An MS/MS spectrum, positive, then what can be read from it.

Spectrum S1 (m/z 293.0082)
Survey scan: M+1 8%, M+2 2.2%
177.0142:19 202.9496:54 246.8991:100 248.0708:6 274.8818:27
Likely inorganic or metal-containing ion. This scan alone may not settle the call. Eluted at 479 s. Energy setting: 35.

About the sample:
Listed for the study as a whole: Jatropha curcas, blank sample
Mass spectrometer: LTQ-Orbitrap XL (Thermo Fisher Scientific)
This injection: organism: Jatropha curcas; isolate: KDRI2022_SE15_JC0002; dev stage: stage 2; tissue: fruit
Data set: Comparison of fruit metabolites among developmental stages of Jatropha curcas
